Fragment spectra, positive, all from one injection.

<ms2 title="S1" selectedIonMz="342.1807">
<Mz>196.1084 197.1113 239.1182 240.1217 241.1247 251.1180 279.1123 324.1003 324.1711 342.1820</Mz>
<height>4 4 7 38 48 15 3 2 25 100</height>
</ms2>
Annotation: Mass differences fit H2O to 324.1711, C3H9NO2 to 251.1180. No confident formula. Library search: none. Elutes at 12.3 min.

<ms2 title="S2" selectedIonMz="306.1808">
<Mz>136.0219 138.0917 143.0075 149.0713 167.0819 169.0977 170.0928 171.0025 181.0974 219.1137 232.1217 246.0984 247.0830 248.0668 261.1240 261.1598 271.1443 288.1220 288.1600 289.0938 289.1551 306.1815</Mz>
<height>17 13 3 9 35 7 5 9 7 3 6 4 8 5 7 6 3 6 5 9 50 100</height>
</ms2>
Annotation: Tentative composition C16H24N3O3+. Elutes at 12.8 min.
Annotated peaks: 138.0917 = C8H12NO+ | 149.0713 = C8H9N2O+ | 167.0819 = C8H11N2O2+ | 169.0977 = C8H13N2O2+ | 170.0928 = C7H12N3O2+ | 181.0974 = C9H13N2O2+ | 219.1137 = C12H15N2O2+ (loss of C4H9NO) | 232.1217 = C13H16N2O2+• | 261.1240 = C14H17N2O3+ (loss of C2H7N) | 261.1598 = C15H21N2O2+ (loss of CH3NO) | 271.1443 = C16H19N2O2+ (loss of H2O + NH3) | 289.1551 = C16H21N2O3+ (loss of NH3) | 306.1815 = C16H24N3O3+ precursor

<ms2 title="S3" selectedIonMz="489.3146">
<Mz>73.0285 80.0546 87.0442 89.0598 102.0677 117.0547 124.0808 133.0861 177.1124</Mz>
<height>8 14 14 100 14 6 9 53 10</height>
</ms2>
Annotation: Low-mass fragments fit 133.0861 C6H13O3+, 117.0547 C5H9O3+, 89.0598 C4H9O2+, 87.0442 C4H7O2+, 73.0285 C3H5O2+. No confident formula. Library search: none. Elutes at 14.2 min.

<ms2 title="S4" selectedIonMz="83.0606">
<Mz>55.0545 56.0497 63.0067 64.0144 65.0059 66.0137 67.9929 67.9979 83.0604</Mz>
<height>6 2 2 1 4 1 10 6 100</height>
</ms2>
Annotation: Likely formula C4H6N2 ([M+H]+, ion C4H7N2+). Elutes at 13.8 min.

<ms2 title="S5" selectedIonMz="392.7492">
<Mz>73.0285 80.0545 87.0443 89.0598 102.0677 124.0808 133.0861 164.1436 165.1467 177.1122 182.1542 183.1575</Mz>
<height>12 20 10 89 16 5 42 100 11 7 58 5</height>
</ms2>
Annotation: Low-mass fragments fit 164.1436 C11H18N+, 133.0861 C6H13O3+, 89.0598 C4H9O2+, 87.0443 C4H7O2+, 73.0285 C3H5O2+. No confident formula. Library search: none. Elutes at 13.7 min.

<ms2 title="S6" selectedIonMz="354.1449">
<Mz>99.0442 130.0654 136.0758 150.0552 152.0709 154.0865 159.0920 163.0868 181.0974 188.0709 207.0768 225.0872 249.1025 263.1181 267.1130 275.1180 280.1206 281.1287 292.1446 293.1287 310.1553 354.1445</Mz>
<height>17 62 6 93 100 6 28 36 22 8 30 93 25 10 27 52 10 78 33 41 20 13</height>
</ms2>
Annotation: [M+H]+ of C19H19N3O4; a weak lead is Cc1ncc(CO)c(C2NC(C(=O)O)Cc3c2[nH]c2ccccc32)c1O or something close to it. Elutes at 12.5 min.
Annotated peaks: 99.0442 = C5H7O2+ | 130.0654 = C9H8N+ | 136.0758 = C8H10NO+ | 150.0552 = C8H8NO2+ | 152.0709 = C8H10NO2+ | 154.0865 = C8H12NO2+ | 159.0920 = C10H11N2+ | 163.0868 = C9H11N2O+ | 181.0974 = C9H13N2O2+ | 188.0709 = C11H10NO2+ | 207.0768 = C10H11N2O3+ | 225.0872 = C10H13N2O4+ | 249.1025 = C16H13N2O+ | 263.1181 = C17H15N2O+ (loss of C2H5NO3) | 267.1130 = C16H15N2O2+ (loss of C3H5NO2) | 275.1180 = C18H15N2O+ (loss of CH5NO3) | 280.1206 = C17H16N2O2+• | 281.1287 = C17H17N2O2+ (loss of C2H3NO2) | 292.1446 = C18H18N3O+ (loss of CH2O3) | 293.1287 = C18H17N2O2+ (loss of CH3NO2) | 310.1553 = C18H20N3O2+ (loss of CO2) | 354.1445 = C19H20N3O4+ precursor
Candidates for C19H19N3O4 [M+H]+, with the chance of each: Cc1ncc(CO)c(C2NC(C(=O)O)Cc3c2[nH]c2ccccc32)c1O: 0.40 | Cc1ncc(CO)c(C=NC(Cc2c[nH]c3ccccc23)C(=O)O)c1O: 0.05 | O=C(O)C1=CC(=CC=NC(Cc2c[nH]c3ccccc23)C(=O)O)CCN1: 0.04 | none of these: 0.51

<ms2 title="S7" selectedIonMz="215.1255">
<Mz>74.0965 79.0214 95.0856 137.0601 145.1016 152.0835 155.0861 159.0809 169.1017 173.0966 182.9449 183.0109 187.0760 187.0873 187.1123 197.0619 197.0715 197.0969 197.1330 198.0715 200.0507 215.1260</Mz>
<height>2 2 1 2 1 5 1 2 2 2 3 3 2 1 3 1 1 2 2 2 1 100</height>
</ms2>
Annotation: Tentative composition C9H20NaO4+. Another ion of the same compound would help confirm this. Elutes at 12.4 min.

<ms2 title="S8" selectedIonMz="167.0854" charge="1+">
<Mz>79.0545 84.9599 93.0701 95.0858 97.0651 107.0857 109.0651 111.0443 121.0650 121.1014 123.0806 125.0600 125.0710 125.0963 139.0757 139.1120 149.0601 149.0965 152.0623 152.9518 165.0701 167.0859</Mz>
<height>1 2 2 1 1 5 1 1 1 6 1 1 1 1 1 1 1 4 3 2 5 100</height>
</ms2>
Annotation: Tentative composition C13H11+. This scan alone may not settle the call. Elutes at 14.5 min.

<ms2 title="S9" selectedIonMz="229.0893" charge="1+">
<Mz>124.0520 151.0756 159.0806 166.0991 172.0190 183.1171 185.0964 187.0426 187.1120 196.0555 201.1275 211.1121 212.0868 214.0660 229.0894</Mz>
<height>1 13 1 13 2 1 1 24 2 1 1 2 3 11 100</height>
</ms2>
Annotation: Tentative composition C11H17O3S+. Elutes at 14.9 min.
Annotated peaks: 151.0756 = C9H11O2+ (loss of C2H6OS) | 159.0806 = C11H11O+ (loss of H6O2S) | 166.0991 = C10H14O2+• | 187.0426 = C8H11O3S+ (loss of C3H6) | 212.0868 = C11H16O2S+• | 214.0660 = C10H14O3S+• | 229.0894 = C11H17O3S+ precursor

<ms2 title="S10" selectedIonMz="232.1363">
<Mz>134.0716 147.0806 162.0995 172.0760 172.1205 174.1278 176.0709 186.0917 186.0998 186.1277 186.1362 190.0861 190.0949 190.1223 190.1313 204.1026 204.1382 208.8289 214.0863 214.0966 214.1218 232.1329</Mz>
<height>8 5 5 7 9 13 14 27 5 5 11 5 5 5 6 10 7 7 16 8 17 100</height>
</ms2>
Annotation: No confident formula. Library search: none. Elutes at 14.9 min.

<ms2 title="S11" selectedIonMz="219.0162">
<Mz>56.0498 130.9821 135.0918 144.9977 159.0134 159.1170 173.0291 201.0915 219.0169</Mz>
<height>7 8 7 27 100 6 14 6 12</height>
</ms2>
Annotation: Low-mass fragments fit 56.0498 C3H6N+. No confident formula. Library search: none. Elutes at 13.5 min.

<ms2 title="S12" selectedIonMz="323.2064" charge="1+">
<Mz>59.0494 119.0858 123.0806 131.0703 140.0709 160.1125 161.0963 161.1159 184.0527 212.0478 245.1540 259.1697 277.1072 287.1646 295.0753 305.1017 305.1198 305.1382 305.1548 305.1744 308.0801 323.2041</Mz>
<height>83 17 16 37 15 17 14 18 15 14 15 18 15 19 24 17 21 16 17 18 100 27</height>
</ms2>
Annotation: Ion formula C15H31O7+; adduct and structure open. This scan alone may not settle the call. Elutes at 15.0 min.

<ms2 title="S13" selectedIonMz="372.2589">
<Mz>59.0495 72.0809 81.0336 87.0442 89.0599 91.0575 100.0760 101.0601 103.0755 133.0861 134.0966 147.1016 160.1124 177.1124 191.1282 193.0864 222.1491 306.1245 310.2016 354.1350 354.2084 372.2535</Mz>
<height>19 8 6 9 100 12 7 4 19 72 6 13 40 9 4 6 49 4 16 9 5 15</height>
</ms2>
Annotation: Ion formula C16H38NO8+; adduct and structure open. This scan alone may not settle the call. Elutes at 12.9 min.
Annotated peaks: 59.0495 = C3H7O+ | 81.0336 = C5H5O+ | 87.0442 = C4H7O2+ | 89.0599 = C4H9O2+ | 101.0601 = C5H9O2+ | 103.0755 = C5H11O2+ | 133.0861 = C6H13O3+ | 147.1016 = C7H15O3+ | 160.1124 = C11H14N+ | 177.1124 = C8H17O4+ | 191.1282 = C9H19O4+ | 193.0864 = C11H13O3+

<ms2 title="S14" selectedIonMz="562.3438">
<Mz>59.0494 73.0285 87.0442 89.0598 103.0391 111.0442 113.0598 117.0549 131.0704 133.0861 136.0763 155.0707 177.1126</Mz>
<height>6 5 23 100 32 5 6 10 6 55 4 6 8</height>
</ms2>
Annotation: Likely formula C24H48O13 ([M+NH4]+, ion C24H52NO13+). Elutes at 13.9 min.
Annotated peaks: 59.0494 = C3H7O+ | 73.0285 = C3H5O2+ | 87.0442 = C4H7O2+ | 89.0598 = C4H9O2+ | 103.0391 = C4H7O3+ | 111.0442 = C6H7O2+ | 113.0598 = C6H9O2+ | 117.0549 = C5H9O3+ | 131.0704 = C6H11O3+ | 133.0861 = C6H13O3+ | 155.0707 = C8H11O3+ | 177.1126 = C8H17O4+
Candidates for C24H48O13 [M+NH4]+, with the chance of each: COC(=O)CCOCCOCCOCCOCCOCCOCCOCCOCCOCCOCCO: 0.40 | O=C(O)CCCOCCOCCOCCOCCOCCOCCOCCOCCOCCOCCO (in silico): 0.04 | none of these: 0.56

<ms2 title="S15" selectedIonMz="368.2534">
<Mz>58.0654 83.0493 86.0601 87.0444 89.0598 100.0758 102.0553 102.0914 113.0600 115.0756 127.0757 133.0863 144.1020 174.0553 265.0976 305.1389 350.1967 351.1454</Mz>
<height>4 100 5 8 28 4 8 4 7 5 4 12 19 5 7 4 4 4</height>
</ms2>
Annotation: Low-mass fragments fit 144.1020 C7H14NO2+, 133.0863 C6H13O3+, 115.0756 C6H11O2+, 113.0600 C6H9O2+, 102.0553 C4H8NO2+, 89.0598 C4H9O2+, 87.0444 C4H7O2+, 86.0601 C4H8NO+, 83.0493 C5H7O+. No confident formula. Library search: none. Elutes at 13.4 min.

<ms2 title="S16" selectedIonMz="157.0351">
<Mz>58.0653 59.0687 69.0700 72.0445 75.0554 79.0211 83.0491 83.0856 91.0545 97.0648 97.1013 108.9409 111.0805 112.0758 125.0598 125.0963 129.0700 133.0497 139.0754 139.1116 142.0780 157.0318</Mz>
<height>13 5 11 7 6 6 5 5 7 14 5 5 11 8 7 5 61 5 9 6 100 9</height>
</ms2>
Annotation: Tentative composition C4H13O2S2+. Another ion of the same compound would help confirm this. Elutes at 14.6 min.

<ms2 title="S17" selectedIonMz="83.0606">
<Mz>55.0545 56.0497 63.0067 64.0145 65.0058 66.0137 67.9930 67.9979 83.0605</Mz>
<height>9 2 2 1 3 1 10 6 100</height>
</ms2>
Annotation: Likely formula C4H6N2 ([M+H]+, ion C4H7N2+). Elutes at 14.6 min.

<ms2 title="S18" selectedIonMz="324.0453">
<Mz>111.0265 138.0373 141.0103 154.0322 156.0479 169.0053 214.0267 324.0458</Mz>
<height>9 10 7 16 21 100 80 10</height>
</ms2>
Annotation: Tentative composition C15H15ClNO3S+. Elutes at 14.5 min.
Annotated peaks: 111.0265 = C6H7S+ | 138.0373 = C7H8NS+ | 141.0103 = C7H6ClO+ | 154.0322 = C7H8NOS+ | 156.0479 = C7H10NOS+ | 169.0053 = C8H6ClO2+ | 214.0267 = C9H9ClNO3+ | 324.0458 = C15H15ClNO3S+ precursor
Candidates for C15H14ClNO3S [M+H]+, with the chance of each: O=C(O)C(c1ccc(Cl)cc1)[N+]1([O-])CCc2sccc2C1 (in silico): 0.09 | O=C(O)C(c1ccccc1Cl)[N+]1([O-])CCc2sccc2C1 (in silico): 0.05 | none of these: 0.86

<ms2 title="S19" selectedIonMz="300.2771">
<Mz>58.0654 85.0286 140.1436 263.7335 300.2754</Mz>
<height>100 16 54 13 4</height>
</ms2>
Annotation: Low-mass fragments fit 85.0286 C4H5O2+, 58.0654 C3H8N+. No confident formula. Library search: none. Elutes at 15.1 min.

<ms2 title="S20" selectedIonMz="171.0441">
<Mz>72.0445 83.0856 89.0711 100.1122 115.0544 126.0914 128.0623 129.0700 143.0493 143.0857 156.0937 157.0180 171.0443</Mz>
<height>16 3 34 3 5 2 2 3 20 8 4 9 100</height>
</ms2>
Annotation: Mass differences fit CO to 143.0493. Low-mass fragments fit 115.0544 C9H7+, 89.0711 C3H9N2O+. No confident formula. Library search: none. Elutes at 14.9 min.

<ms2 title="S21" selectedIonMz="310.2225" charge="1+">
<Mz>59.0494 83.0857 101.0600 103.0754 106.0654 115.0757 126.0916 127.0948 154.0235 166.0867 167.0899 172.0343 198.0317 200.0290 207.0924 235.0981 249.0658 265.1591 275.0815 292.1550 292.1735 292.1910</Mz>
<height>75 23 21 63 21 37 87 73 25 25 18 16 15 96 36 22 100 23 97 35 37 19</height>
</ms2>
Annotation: Ion formula C14H32NO6+; adduct and structure open. This scan alone may not settle the call. Elutes at 13.7 min.

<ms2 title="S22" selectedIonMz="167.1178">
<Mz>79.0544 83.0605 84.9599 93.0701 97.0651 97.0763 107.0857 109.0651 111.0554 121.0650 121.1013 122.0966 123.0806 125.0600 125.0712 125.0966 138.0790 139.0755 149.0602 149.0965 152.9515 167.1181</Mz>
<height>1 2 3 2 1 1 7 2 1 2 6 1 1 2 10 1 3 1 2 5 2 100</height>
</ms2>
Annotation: Likely formula C9H14N2O ([M+H]+, ion C9H15N2O+). Elutes at 14.3 min.
Annotated peaks: 79.0544 = C6H7+ (loss of C3H8N2O) | 83.0605 = C4H7N2+ (loss of C5H8O) | 93.0701 = C7H9+ (loss of C2H6N2O) | 97.0651 = C6H9O+ (loss of C3H6N2) | 97.0763 = C5H9N2+ (loss of C4H6O) | 107.0857 = C8H11+ (loss of CH4N2O) | 109.0651 = C7H9O+ (loss of C2H6N2) | 111.0554 = C5H7N2O+ (loss of C4H8) | 121.0650 = C8H9O+ (loss of CH6N2) | 122.0966 = C8H12N+ (loss of CH3NO) | 123.0806 = C8H11O+ (loss of CH4N2) | 125.0712 = C6H9N2O+ (loss of C3H6) | 125.0966 = C8H13O+ (loss of CH2N2) | 138.0790 = C7H10N2O+• | 167.1181 = C9H15N2O+ precursor

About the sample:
Instrument: Q Exactive HF
Setting: river, Luxembourg monitoring
Extract: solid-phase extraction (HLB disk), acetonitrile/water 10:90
Material: river surface water
Method: LC-HRMS Q Exactive HF, positive mode
Study: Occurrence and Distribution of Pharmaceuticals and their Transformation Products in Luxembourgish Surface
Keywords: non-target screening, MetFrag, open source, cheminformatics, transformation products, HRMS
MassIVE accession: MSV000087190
